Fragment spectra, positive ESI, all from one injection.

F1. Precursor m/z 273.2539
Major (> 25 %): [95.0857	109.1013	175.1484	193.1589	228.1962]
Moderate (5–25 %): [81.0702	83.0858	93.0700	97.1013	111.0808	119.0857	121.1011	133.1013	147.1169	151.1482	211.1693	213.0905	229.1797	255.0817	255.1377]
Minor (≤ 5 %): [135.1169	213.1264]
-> Losses from the precursor: C2H7N to 228.1962. By mass alone: 151.1482 C11H19+, 109.1013 C8H13+, 97.1013 C7H13+, 95.0857 C7H11+, 83.0858 C6H11+, 81.0702 C6H9+. Formula candidates: C15H33N2O2+, score 0.10. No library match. tR 8.2 min.

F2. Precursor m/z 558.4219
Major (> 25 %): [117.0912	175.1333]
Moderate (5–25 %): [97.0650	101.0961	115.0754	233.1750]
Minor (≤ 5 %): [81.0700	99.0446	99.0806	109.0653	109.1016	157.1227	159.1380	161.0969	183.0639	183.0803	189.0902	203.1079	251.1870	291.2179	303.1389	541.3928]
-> [M+NH4]+ of C27H56O10; best candidate, uncertain: PPG (9), CC(O)COC(C)COC(C)COC(C)COC(C)COC(C)COC(C)COC(C)COC(C)CO. Likely class: Organooxygen compounds. tR 8.4 min.
Candidates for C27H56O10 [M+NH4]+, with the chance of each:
  PPG (9), CC(O)COC(C)COC(C)COC(C)COC(C)COC(C)COC(C)COC(C)COC(C)CO (67%)
  none of these (33%)
Annotated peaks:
  97.0650 C6H9O+
  101.0961 C6H13O+
  115.0754 C6H11O2+
  117.0912 C6H13O2+
  175.1333 C9H19O3+
  233.1750 C12H25O4+

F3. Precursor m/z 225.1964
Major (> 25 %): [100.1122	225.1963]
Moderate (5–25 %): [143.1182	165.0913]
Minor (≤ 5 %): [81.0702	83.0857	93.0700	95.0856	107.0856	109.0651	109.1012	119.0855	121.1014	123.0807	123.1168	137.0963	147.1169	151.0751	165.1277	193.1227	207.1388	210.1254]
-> [M+H]+ of C13H24N2O, probably Dicyclohexylurea, O=C(NC1CCCCC1)NC1CCCCC1. tR 8.4 min.
Candidates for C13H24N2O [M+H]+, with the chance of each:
  Dicyclohexylurea, O=C(NC1CCCCC1)NC1CCCCC1 (71%)
  none of these (29%)
Annotated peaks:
  81.0702 C6H9+
  83.0857 C6H11+
  95.0856 C7H11+
  100.1122 C6H14N+
  109.0651 C7H9O+
  121.1014 C9H13+
  123.0807 C8H11O+
  137.0963 C9H13O+ loss of C4H12N2
  143.1182 C7H15N2O+ loss of C6H10
  165.1277 C11H17O+ loss of C2H8N2
  225.1963 C13H25N2O+ (precursor)

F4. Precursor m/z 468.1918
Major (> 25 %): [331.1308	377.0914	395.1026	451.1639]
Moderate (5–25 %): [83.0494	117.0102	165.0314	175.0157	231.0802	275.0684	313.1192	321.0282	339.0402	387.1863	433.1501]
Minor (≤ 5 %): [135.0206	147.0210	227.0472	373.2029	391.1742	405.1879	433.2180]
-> By mass alone: 83.0494 C5H7O+. No formula scored well. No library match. tR 8.5 min.

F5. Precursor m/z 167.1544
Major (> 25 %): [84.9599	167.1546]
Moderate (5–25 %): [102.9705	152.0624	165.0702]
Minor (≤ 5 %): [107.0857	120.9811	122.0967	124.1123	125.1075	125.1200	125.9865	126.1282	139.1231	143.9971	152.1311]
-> Tentative composition C10H19N2+. The call may need more than this one scan. tR 8.9 min.

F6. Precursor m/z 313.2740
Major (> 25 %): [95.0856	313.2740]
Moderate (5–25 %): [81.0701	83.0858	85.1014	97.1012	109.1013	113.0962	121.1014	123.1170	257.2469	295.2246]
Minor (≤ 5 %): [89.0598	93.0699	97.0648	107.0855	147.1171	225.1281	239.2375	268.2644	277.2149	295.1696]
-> A weak lead: MG 16:0, C19H38O4, [M+H-H2O]+. tR 8.9 min.
Annotated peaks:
  81.0701 C6H9+
  83.0858 C6H11+
  85.1014 C6H13+
  93.0699 C7H9+
  95.0856 C7H11+
  97.0648 C6H9O+
  97.1012 C7H13+
  107.0855 C8H11+
  109.1013 C8H13+
  113.0962 C7H13O+
  121.1014 C9H13+
  123.1170 C9H15+
  147.1171 C11H15+
  239.2375 C16H31O+ loss of C3H6O2
  313.2740 C19H37O3+ (precursor)

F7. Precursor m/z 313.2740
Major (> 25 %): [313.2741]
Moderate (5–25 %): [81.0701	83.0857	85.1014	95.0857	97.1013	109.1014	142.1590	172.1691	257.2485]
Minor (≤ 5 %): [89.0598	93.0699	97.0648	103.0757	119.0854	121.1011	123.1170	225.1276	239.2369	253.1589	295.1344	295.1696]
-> Probably MG 16:0, C19H38O4, as [M+H-H2O]+. tR 9.0 min.
Annotated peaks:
  81.0701 C6H9+
  83.0857 C6H11+
  85.1014 C6H13+
  93.0699 C7H9+
  95.0857 C7H11+
  97.0648 C6H9O+
  97.1013 C7H13+
  103.0757 C5H11O2+
  109.1014 C8H13+
  119.0854 C9H11+
  121.1011 C9H13+
  123.1170 C9H15+
  239.2369 C16H31O+ loss of C3H6O2
  257.2485 C16H33O2+ loss of C3H4O
  313.2741 C19H37O3+ (precursor)

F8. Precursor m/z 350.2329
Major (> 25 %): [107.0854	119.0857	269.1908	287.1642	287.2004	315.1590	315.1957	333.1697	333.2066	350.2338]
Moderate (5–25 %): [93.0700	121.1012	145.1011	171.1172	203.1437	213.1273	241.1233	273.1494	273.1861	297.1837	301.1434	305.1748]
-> C20H32NO4+; most likely C20H28O4 as [M+NH4]+. No structure assigned. tR 9.0 min.
Annotated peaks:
  93.0700 C7H9+
  107.0854 C8H11+
  119.0857 C9H11+
  121.1012 C9H13+
  145.1011 C11H13+
  171.1172 C13H15+
  203.1437 C14H19O+
  269.1908 C19H25O+ loss of CH7NO3
  273.1494 C17H21O3+ loss of C3H11NO
  273.1861 C18H25O2+ loss of C2H7NO2
  287.1642 C18H23O3+ loss of C2H9NO
  287.2004 C19H27O2+ loss of CH5NO2
  305.1748 C18H25O4+ loss of C2H7N
  315.1957 C20H27O3+ loss of H2O + NH3
  333.2066 C20H29O4+ loss of NH3
  350.2338 C20H32NO4+ (precursor)

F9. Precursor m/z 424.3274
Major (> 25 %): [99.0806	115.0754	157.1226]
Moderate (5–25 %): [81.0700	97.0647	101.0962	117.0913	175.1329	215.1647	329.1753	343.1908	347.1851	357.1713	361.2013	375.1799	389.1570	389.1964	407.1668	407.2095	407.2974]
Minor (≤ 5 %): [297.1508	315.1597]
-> [M+NH4]+ of C21H42O7; a weak lead is C=CCOCC(C)OCC(C)OCC(C)OCC(C)OCC(C)OCC(C)O or something close to it. tR 9.1 min.
Candidates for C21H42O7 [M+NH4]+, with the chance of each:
  C=CCOCC(C)OCC(C)OCC(C)OCC(C)OCC(C)OCC(C)O (29%)
  none of these (71%)
Annotated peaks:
  81.0700 C6H9+
  97.0647 C6H9O+
  99.0806 C6H11O+
  101.0962 C6H13O+
  115.0754 C6H11O2+
  117.0913 C6H13O2+
  157.1226 C9H17O2+
  175.1329 C9H19O3+
  215.1647 C12H23O3+

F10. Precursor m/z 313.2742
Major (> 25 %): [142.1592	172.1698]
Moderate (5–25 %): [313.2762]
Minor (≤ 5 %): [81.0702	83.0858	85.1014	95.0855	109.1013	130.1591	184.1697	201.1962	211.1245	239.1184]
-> The ion is C19H37O3+. A better scan would help confirm this. tR 9.1 min.

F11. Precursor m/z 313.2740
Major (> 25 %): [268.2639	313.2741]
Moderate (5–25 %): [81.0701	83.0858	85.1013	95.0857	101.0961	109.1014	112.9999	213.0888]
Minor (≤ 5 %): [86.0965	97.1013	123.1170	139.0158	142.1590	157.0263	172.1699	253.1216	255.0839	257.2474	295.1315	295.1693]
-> The ion is C19H37O3+. A better scan would help confirm this. tR 9.3 min.

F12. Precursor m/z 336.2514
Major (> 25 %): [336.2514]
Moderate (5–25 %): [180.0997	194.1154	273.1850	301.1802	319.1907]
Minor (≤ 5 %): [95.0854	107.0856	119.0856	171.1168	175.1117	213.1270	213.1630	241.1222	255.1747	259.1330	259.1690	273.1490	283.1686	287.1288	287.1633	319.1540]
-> The ion is C18H35NNaO3+. Another ion of the same compound would help confirm this. tR 9.5 min.

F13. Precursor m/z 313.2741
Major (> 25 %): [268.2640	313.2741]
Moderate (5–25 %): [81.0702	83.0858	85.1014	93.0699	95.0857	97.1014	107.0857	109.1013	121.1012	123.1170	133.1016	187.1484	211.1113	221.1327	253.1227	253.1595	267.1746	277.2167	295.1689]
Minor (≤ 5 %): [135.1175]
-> Tentative composition C19H37O3+. tR 9.6 min.

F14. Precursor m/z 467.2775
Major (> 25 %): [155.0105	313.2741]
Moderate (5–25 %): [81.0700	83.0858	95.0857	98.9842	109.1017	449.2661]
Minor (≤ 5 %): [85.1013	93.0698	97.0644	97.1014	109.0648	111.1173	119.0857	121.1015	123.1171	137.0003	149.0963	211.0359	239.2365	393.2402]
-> Tentative composition C22H44O8P+. tR 9.7 min.
Annotated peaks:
  81.0700 C6H9+
  83.0858 C6H11+
  85.1013 C6H13+
  95.0857 C7H11+
  97.1014 C7H13+
  98.9842 H4O4P+
  109.1017 C8H13+
  155.0105 C3H8O5P+
  313.2741 C19H37O3+
  449.2661 C22H42O7P+ loss of H2O

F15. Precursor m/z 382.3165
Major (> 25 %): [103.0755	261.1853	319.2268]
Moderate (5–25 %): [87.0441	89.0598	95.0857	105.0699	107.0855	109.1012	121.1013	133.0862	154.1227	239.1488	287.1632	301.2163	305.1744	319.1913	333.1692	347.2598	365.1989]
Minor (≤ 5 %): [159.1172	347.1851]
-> The ion is C19H44NO6+. A better scan would help confirm this. Some main peaks are unassigned, so the spectrum may be mixed. tR 9.8 min.

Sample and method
Source given for the study: Ocean Environmental Samples
Instrument: Q Exactive
Method: Q Exactive
Dataset: 220420 EcoHABMBARI0421 EnvMetabOrbi
